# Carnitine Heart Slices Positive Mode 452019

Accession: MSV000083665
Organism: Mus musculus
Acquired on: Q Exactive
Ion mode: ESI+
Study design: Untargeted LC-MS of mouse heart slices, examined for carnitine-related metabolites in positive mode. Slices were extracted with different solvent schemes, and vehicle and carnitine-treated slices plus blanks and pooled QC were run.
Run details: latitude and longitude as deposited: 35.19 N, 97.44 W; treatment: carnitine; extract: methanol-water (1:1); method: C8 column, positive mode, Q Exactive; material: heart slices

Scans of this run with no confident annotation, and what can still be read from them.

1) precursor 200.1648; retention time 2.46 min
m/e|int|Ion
55.055|27|C4H7+
56.965|20|
67.055|53|C5H7+
69.070|52|C5H9+
71.050|21|C4H7O+
79.055|22|C6H7+
81.070|100|C6H9+
83.086|22|C6H11+
85.065|37|C5H9O+
91.055|18|C7H7+
93.070|27|C7H9+
95.086|94|C7H11+
147.117|30|C11H15+ (2 H2O + NH3 lost)
165.127|21|C11H17O+ (H2O + NH3 lost)
Result: Ion C11H22NO2+, likely [M+NH4]+ of C11H18O2; structure open. Estimated probability 0.85.

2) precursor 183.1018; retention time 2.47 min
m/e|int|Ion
57.071|28|C4H9+
72.081|100|
72.938|19|
79.055|23|C6H7+
81.070|53|C6H9+
93.070|18|C7H9+ (C3H6O3 lost)
95.086|20|C7H11+ (C3H4O3 lost)
100.076|36|
105.070|24|C8H9+ (C2H6O3 lost)
109.065|60|C7H9O+ (C3H6O2 lost)
113.964|53|
123.081|30|C8H11O+ (C2H4O2 lost)
136.076|26|
151.075|37|C9H11O2+ (CH4O lost)
Result: Ion C10H15O3+, likely [M+H]+ of C10H14O3; structure open. Estimated probability 0.91.

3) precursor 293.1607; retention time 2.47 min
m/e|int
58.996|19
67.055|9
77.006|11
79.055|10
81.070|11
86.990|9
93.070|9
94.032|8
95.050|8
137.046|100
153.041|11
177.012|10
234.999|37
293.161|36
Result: Low-mass fragments fit 93.070 C7H9+, 81.070 C6H9+, 79.055 C6H7+, 67.055 C5H7+. No formula scored well. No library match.

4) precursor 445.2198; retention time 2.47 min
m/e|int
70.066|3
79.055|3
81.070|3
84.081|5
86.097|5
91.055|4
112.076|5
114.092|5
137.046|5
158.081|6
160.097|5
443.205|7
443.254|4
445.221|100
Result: Low-mass fragments fit 114.092 C6H12NO+, 91.055 C7H7+, 86.097 C5H12N+, 84.081 C5H10N+, 81.070 C6H9+, 79.055 C6H7+, 70.066 C4H8N+. Commonly read as 91.055 (benzyl or tropylium), 84.081 (lysine or pipecolate immonium), 70.066 (proline immonium), though other structures fit. No formula scored well. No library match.

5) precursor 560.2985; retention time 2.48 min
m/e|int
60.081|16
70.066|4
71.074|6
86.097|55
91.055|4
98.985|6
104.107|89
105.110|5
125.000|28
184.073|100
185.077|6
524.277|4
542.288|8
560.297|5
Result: Candidate ion formulas, none certain: C27H47NO9P+ (score 0.77, explains 88%). If right, neutral C27H46NO9P, [M+H]+. Assuming C27H47NO9P+: assigned ions: 542.288 C27H45NO8P+, 524.277 C27H43NO7P+, 184.073 C5H15NO4P+, 125.000 C2H6O4P+, 104.107 C5H14NO+, 98.985 H4O4P+, 91.055 C7H7+, 86.097 C5H12N+, 60.081 C3H10N+. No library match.

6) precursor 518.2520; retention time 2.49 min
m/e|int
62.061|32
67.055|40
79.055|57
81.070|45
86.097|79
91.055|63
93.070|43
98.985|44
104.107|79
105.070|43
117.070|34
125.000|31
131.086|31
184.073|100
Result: Low-mass fragments fit 131.086 C10H11+, 117.070 C9H9+, 105.070 C8H9+, 104.107 C5H14NO+, 93.070 C7H9+, 91.055 C7H7+, 86.097 C5H12N+, 81.070 C6H9+, 79.055 C6H7+, 67.055 C5H7+, 62.061 C2H8NO+. Commonly read as 104.107 (choline), 91.055 (benzyl or tropylium), though other structures fit. Candidate ion formulas, none certain: C24H41NO9P+ (score 0.26, explains 96%). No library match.

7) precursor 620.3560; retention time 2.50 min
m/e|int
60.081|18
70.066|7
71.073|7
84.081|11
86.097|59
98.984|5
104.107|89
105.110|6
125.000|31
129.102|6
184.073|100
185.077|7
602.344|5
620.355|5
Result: Low-mass fragments fit 104.107 C5H14NO+, 86.097 C5H12N+, 84.081 C5H10N+, 70.066 C4H8N+, 60.081 C3H10N+. Commonly read as 104.107 (choline), though other structures fit. No formula scored well. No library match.

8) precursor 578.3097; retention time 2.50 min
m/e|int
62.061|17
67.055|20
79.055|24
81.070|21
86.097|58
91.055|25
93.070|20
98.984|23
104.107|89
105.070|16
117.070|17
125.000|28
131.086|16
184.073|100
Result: Low-mass fragments fit 131.086 C10H11+, 117.070 C9H9+, 105.070 C8H9+, 104.107 C5H14NO+, 93.070 C7H9+, 91.055 C7H7+, 86.097 C5H12N+, 81.070 C6H9+, 79.055 C6H7+, 67.055 C5H7+, 62.061 C2H8NO+. Commonly read as 104.107 (choline), 91.055 (benzyl or tropylium), though other structures fit. Candidate ion formulas, none certain: C27H49NO10P+ (score 0.48, explains 97%). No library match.

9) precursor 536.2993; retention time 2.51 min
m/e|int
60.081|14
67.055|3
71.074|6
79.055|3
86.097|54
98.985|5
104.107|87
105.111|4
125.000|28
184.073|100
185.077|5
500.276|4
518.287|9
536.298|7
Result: Low-mass fragments fit 104.107 C5H14NO+, 86.097 C5H12N+, 60.081 C3H10N+. Commonly read as 104.107 (choline), though other structures fit. Candidate ion formulas, none certain: C25H47NO9P+ (score 0.38, explains 86%). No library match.

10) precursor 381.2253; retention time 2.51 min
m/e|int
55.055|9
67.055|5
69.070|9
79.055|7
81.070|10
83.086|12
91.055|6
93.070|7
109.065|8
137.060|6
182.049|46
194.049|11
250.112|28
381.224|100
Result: Tentative composition C19H34NaO6+. This ion alone may not settle the call.

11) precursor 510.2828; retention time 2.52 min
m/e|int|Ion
62.061|31|C2H8NO+
67.055|74|C5H7+
79.055|41|C6H7+
81.070|56|C6H9+
93.070|40|C7H9+
95.086|33|C7H11+
98.984|36|H4O4P+
109.101|36|C8H13+
184.073|30|C5H15NO4P+
229.143|39|C12H21O4+
277.216|34|C18H29O2+
351.252|100|C21H35O4+
392.182|32|C17H31NO7P+
474.260|31|
Result: Tentative composition C23H45NO9P+. This ion alone may not settle the call. Estimated probability 0.53.

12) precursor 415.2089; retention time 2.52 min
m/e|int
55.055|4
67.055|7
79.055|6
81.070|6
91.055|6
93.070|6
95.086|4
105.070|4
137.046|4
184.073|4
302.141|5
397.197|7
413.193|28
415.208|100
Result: Low-mass fragments fit 105.070 C8H9+, 95.086 C7H11+, 93.070 C7H9+, 91.055 C7H7+, 81.070 C6H9+, 79.055 C6H7+, 67.055 C5H7+, 55.055 C4H7+. Commonly read as 91.055 (benzyl or tropylium), though other structures fit. Candidate ion formulas, none certain: C19H31N2O8+ (score 0.22, explains 92%). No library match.

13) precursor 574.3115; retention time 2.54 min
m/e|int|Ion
60.081|8|C3H10N+
67.055|7|C5H7+
79.055|6|C6H7+
86.097|40|C5H12N+
91.055|8|C7H7+
98.985|8|H4O4P+
104.107|100|C5H14NO+
125.000|13|C2H6O4P+
146.982|8|
184.073|39|C5H15NO4P+
391.245|10|
515.238|29|
516.241|7|
574.312|15|C28H49NO9P+ (precursor)
Result: Ion C28H49NO9P+, likely [M+H]+ of C28H48NO9P; structure open. This scan alone may not settle the call. Estimated probability 0.73.

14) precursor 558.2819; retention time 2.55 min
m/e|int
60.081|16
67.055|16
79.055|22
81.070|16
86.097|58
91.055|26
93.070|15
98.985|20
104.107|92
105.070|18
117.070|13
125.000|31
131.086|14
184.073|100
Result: Candidate ion formulas, none certain: C27H45NO9P+ (score 0.64, explains 97%). If right, neutral C27H44NO9P, [M+H]+. Assuming C27H45NO9P+: assigned ions: 184.073 C5H15NO4P+, 131.086 C10H11+, 125.000 C2H6O4P+, 117.070 C9H9+, 105.070 C8H9+, 104.107 C5H14NO+, 98.985 H4O4P+, 93.070 C7H9+, 91.055 C7H7+, 86.097 C5H12N+, 81.070 C6H9+, 79.055 C6H7+, 67.055 C5H7+, 60.081 C3H10N+. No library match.

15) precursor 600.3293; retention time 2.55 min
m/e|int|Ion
60.081|16|C3H10N+
70.066|2|
71.074|6|
86.097|52|C5H12N+
87.100|2|
91.055|2|
98.985|4|
104.107|82|C5H14NO+
105.111|4|
125.000|29|C2H6O4P+
184.073|100|C5H15NO4P+
185.077|5|
582.318|5|C30H49NO8P+ (H2O lost)
600.331|5|C30H51NO9P+ (precursor)
Result: Ion C30H51NO9P+, likely [M+H]+ of C30H50NO9P; structure open. Class: Glycerophospholipids. Estimated probability 0.74.

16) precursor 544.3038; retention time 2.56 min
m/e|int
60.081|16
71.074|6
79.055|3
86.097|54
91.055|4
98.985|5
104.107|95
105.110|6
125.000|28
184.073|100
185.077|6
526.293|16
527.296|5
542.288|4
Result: Candidate ion formulas, none certain: C27H47NO8P+ (score 0.89, explains 85%). If right, neutral C27H46NO8P, [M+H]+. Assuming C27H47NO8P+: assigned ions: 526.293 C27H45NO7P+, 184.073 C5H15NO4P+, 125.000 C2H6O4P+, 104.107 C5H14NO+, 98.985 H4O4P+, 91.055 C7H7+, 86.097 C5H12N+, 60.081 C3H10N+. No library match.

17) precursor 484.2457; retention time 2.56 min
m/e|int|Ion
62.061|100|C2H8NO+
67.055|79|C5H7+
79.055|71|C6H7+
81.070|53|C6H9+
86.097|41|C5H12N+
91.055|98|C7H7+
93.070|63|C7H9+
98.985|47|H4O4P+
105.070|62|C8H9+
117.070|50|C9H9+
131.086|47|C10H11+
184.073|57|C5H15NO4P+
269.189|60|
343.226|94|
Result: Tentative composition C24H39NO7P+. This ion alone may not settle the call. Estimated probability 0.57.

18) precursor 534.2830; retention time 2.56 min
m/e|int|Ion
60.081|15|C3H10N+
67.055|16|C5H7+
79.055|14|C6H7+
81.070|12|C6H9+
86.097|53|C5H12N+
91.055|20|C7H7+
93.070|14|C7H9+
98.984|15|H4O4P+
104.107|77|C5H14NO+
105.070|12|C8H9+
117.070|13|C9H9+
125.000|29|C2H6O4P+
184.073|100|C5H15NO4P+
375.253|11|C23H35O4+
Result: Tentative composition C25H45NO9P+. This ion alone may not settle the call. Estimated probability 0.53.

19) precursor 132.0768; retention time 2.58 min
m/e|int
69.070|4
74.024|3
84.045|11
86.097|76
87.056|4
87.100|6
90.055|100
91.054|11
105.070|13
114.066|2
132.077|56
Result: [M+H]+ of C4H9N3O2; a weak lead is Creatine, CN(CC(=O)O)C(=N)N or something close to it.

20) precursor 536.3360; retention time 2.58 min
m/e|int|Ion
60.081|15|C3H10N+
67.055|5|C5H7+
71.073|5|
79.055|4|C6H7+
81.070|4|C6H9+
86.097|47|C5H12N+
98.984|6|H4O4P+
104.107|74|C5H14NO+
105.110|4|
125.000|27|C2H6O4P+
184.073|100|C5H15NO4P+
185.077|6|
518.328|15|C26H49NO7P+ (H2O lost)
519.330|4|
Result: Ion C26H51NO8P+, likely [M+H]+ of C26H50NO8P; structure open. Estimated probability 0.97.

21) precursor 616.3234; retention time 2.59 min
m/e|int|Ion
60.081|17|C3H10N+
70.066|2|
71.074|8|
86.097|60|C5H12N+
87.100|3|
98.984|5|H4O4P+
104.107|100|C5H14NO+
105.110|4|
125.000|32|C2H6O4P+
184.073|99|C5H15NO4P+
185.077|4|
258.109|2|
598.315|4|
616.323|13|C30H51NO10P+ (precursor)
Result: Tentatively the lipid LPC 22:6;O3 (C30H50NO10P, [M+H]+). Estimated probability 0.67.

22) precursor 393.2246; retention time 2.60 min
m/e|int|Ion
67.055|8|C5H7+
71.086|7|C5H11+
79.055|10|C6H7+
81.070|12|C6H9+
91.055|10|C7H7+
93.070|8|C7H9+
95.086|5|C7H11+
105.070|7|C8H9+
117.070|6|C9H9+
129.070|5|C10H9+
149.023|24|C8H5O3+
375.215|8|C20H32NaO5+ (H2O lost)
391.208|30|
393.225|100|C20H34NaO6+ (precursor)
Result: Tentative composition C20H34NaO6+. Estimated probability 0.50.

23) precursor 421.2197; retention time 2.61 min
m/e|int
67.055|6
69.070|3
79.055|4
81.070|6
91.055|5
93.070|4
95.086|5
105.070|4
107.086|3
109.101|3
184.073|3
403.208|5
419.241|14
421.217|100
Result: Low-mass fragments fit 109.101 C8H13+, 107.086 C8H11+, 105.070 C8H9+, 95.086 C7H11+, 93.070 C7H9+, 91.055 C7H7+, 81.070 C6H9+, 79.055 C6H7+, 69.070 C5H9+, 67.055 C5H7+. Commonly read as 91.055 (benzyl or tropylium), though other structures fit. No formula scored well. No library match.

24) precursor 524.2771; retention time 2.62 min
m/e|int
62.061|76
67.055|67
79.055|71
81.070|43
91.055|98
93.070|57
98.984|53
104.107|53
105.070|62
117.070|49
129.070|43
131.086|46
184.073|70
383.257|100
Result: Candidate ion formulas, none certain: C27H43NO7P+ (score 0.77, explains 96%). If right, neutral C27H42NO7P, [M+H]+. Assuming C27H43NO7P+: fragments: 184.073 C5H15NO4P+, 131.086 C10H11+, 129.070 C10H9+, 117.070 C9H9+, 105.070 C8H9+, 104.107 C5H14NO+, 98.984 H4O4P+, 93.070 C7H9+, 91.055 C7H7+, 81.070 C6H9+, 79.055 C6H7+, 67.055 C5H7+, 62.061 C2H8NO+. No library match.

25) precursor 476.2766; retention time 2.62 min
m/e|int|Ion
62.061|45|C2H8NO+
67.055|37|C5H7+
79.055|28|C6H7+
81.070|38|C6H9+
91.055|21|C7H7+
93.070|40|C7H9+
95.086|26|C7H11+
105.070|15|C8H9+
107.086|15|C8H11+
184.073|17|C5H15NO4P+
261.221|15|C18H29O+
335.257|100|
336.261|21|
476.278|17|C23H43NO7P+ (precursor)
Result: Composition C23H43NO7P+; not identified further. Class: Glycerophospholipids. Estimated probability 1.00.

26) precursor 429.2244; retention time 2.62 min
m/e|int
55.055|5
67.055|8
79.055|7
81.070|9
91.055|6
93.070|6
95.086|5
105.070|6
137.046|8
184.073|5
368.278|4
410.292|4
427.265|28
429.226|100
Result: Low-mass fragments fit 105.070 C8H9+, 95.086 C7H11+, 93.070 C7H9+, 91.055 C7H7+, 81.070 C6H9+, 79.055 C6H7+, 67.055 C5H7+, 55.055 C4H7+. Commonly read as 91.055 (benzyl or tropylium), though other structures fit. No formula scored well. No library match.

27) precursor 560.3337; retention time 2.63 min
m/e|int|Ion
60.081|16|C3H10N+
67.055|6|C5H7+
71.074|6|
79.055|5|C6H7+
86.097|57|C5H12N+
91.055|6|C7H7+
98.984|7|H4O4P+
104.107|96|C5H14NO+
105.111|6|
125.000|30|C2H6O4P+
184.073|100|C5H15NO4P+
185.077|5|
542.325|17|C28H49NO7P+ (H2O lost)
543.328|5|
Result: Ion C28H51NO8P+, likely [M+H]+ of C28H50NO8P; structure open. Estimated probability 0.98.

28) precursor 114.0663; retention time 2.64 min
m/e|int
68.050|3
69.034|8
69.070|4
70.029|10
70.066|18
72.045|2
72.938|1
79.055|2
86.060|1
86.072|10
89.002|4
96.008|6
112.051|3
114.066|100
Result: Ion C4H8N3O+, likely [M+H]+ of C4H7N3O; structure open.

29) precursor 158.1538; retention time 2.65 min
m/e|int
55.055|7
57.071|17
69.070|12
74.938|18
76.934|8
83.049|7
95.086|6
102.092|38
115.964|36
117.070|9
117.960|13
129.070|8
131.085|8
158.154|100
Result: Ion C9H20NO+, likely [M+H]+ of C9H19NO; structure open.
